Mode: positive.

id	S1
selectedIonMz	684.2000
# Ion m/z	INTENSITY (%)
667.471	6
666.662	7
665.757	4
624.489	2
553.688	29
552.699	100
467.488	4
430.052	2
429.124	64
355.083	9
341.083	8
Reads as siloxane background ion. This scan alone may not settle the call. Eluted at 82.5 min.

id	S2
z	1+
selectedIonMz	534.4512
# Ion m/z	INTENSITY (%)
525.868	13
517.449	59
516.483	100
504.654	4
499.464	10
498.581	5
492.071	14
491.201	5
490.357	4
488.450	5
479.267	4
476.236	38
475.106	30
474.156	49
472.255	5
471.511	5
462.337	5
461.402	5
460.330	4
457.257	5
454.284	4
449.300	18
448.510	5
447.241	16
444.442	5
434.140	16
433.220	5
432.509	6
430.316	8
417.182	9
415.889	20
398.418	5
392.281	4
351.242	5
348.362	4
Best ion formula, uncertain: C33H60NO4+. Eluted at 81.7 min.

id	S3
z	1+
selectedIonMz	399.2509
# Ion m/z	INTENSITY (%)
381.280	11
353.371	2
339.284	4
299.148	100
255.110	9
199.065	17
Composition C18H40O7P+; not identified further. This scan alone may not settle the call. Some main peaks are unassigned, so the spectrum may be mixed. Eluted at 82.7 min.

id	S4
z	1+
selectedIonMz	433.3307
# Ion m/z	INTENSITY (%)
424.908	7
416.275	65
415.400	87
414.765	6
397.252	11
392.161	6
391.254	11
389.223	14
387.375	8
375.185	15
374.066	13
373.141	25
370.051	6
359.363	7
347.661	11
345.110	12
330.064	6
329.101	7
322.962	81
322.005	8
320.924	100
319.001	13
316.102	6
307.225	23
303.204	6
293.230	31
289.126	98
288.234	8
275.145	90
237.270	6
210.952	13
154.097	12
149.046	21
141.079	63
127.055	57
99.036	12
By mass alone: 154.097 C7H12N3O+, 127.055 C10H7+. Eluted at 80.7 min.

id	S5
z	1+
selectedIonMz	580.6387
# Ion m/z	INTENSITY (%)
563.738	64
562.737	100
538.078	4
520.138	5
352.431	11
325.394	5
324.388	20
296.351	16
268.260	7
Reads as inorganic or metal-containing ion. Eluted at 81.1 min.

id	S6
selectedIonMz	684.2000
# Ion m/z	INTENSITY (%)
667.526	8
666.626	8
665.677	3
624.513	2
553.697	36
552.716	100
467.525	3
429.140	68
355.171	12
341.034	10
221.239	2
Reads as siloxane background ion. This scan alone may not settle the call. Eluted at 80.3 min.

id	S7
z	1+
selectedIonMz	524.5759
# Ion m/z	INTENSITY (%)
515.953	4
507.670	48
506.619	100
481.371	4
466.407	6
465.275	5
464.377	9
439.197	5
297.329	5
Best ion formula, uncertain: C35H74NO+. Eluted at 82.3 min.

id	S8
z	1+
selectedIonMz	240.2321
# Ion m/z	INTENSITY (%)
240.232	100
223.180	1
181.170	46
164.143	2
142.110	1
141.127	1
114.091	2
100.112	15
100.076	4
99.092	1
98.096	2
Best ion formula, uncertain: C15H30NO+. Eluted at 81.2 min.

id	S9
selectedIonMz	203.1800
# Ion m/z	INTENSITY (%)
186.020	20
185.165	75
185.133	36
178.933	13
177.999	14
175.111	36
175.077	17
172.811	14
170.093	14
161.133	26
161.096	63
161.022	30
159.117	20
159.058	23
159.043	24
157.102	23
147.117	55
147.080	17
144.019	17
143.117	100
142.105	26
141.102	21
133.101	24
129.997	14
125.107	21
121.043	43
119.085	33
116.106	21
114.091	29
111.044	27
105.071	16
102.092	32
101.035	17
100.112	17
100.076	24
Mass differences fit C3H6 to 161.133, C4H8 to 147.117. By mass alone: 159.117 C12H15+, 147.117 C11H15+, 133.101 C10H13+, 119.085 C9H11+, 105.071 C8H9+. Eluted at 79.9 min.

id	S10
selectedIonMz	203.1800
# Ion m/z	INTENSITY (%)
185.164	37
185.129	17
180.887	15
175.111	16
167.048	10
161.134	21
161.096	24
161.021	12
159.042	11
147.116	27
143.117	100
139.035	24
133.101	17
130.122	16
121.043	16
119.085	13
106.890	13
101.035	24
Mass differences fit C3H6 to 161.134. By mass alone: 147.116 C11H15+, 133.101 C10H13+, 119.085 C9H11+. Eluted at 82.2 min.

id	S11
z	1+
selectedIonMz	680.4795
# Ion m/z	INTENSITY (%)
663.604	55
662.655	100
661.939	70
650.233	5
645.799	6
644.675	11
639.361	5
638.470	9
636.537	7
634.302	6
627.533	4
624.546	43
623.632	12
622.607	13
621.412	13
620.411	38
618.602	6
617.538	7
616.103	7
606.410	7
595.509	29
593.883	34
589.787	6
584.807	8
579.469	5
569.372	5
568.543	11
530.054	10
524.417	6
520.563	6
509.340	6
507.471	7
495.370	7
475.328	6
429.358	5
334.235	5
Best ion formula, uncertain: C42H67NO4P+. This ion alone may not settle the call. Eluted at 82.1 min.

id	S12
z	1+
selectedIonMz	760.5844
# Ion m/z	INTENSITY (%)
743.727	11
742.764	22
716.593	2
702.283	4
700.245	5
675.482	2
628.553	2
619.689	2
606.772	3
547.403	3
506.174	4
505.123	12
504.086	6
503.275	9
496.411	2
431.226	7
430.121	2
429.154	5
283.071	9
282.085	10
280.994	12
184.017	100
Best ion formula, uncertain: C42H83NO8P+. Eluted at 81.1 min.

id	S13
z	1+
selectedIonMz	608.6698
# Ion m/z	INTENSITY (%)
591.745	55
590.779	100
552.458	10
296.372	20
Best ion formula, uncertain: C41H86NO+. Eluted at 80.8 min.

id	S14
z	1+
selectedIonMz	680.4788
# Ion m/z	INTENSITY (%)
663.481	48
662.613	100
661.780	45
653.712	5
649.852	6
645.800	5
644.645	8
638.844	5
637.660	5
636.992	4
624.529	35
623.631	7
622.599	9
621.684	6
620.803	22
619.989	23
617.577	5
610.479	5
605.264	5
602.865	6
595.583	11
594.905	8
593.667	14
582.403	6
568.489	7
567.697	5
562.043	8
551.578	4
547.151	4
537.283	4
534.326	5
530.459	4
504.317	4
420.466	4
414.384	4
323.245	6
Best ion formula, uncertain: C42H67NO4P+. This ion alone may not settle the call. Eluted at 81.0 min.

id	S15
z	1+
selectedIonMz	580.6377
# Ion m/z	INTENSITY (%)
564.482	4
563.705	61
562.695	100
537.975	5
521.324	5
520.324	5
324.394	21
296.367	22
Reads as inorganic or metal-containing ion. Eluted at 82.2 min.

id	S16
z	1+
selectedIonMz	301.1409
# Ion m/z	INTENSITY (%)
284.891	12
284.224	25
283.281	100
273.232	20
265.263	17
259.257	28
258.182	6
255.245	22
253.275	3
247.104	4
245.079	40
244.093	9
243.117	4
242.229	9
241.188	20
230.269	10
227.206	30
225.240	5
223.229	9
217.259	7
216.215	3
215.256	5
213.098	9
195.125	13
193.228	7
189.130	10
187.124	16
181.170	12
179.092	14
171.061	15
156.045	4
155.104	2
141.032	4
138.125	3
Best ion formula, uncertain: C16H22NaO4+. Some main peaks are unassigned, so the spectrum may be mixed. Eluted at 82.6 min.

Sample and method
Organism: Homo sapiens
Mass spectrometer: LTQ Orbitrap Velos
Preparation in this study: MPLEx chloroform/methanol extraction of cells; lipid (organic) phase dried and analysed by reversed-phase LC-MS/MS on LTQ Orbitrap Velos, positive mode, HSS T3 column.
Run details: extract: MPLEx chloroform/methanol, lipid phase; material: primary human airway epithelial cells; method: lipidomics, positive mode, LC-MS/MS, LTQ Orbitrap Velos; time: 48 h; treatment: mock infection
Title: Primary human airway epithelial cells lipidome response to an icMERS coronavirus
